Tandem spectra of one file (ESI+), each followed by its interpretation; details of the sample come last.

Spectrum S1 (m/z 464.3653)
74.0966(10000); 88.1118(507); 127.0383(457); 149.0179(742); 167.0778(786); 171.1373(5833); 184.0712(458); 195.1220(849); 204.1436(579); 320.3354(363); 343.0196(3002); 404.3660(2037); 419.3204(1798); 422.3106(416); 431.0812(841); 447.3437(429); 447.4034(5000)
Small ions: 88.1118 C5H14N+, 74.0966 C4H12N+. Formula: undetermined. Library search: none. Observed at 293 s.

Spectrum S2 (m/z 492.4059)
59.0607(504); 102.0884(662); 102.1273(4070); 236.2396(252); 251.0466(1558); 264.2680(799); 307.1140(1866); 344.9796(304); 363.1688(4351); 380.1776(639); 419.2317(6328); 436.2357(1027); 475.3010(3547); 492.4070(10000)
Small ions: 102.1273 C6H16N+, 59.0607 C2H7N2+. Formula: undetermined. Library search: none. Observed at 300 s.

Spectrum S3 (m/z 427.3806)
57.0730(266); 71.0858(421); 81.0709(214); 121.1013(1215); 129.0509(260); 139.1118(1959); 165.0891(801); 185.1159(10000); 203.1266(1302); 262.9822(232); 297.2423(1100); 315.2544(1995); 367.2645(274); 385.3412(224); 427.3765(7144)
Fragments: 315.2544 C18H35O4+, 203.1266 C10H19O4+, 185.1159 C10H17O3+, 139.1118 C9H15O+. Ion C26H51O4+, likely [M+H]+ of C26H50O4; structure open. Likely class: Fatty Acyls. (p = 0.97). Observed at 328 s.
Chance of each structure for C26H50O4 [M+H]+: bis (2ethylhexyl) sebacate, CCCCC(CC)COC(=O)CCCCCCCCC(=O)OCC(CC)CCCC 0.07 | Dioctyl sebacate, CCCCCCCCOC(=O)CCCCCCCCC(=O)OCCCCCCCC 0.06 | none of these 0.87

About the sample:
Method: QTOF positive mode
Run type: pooled QC
Project: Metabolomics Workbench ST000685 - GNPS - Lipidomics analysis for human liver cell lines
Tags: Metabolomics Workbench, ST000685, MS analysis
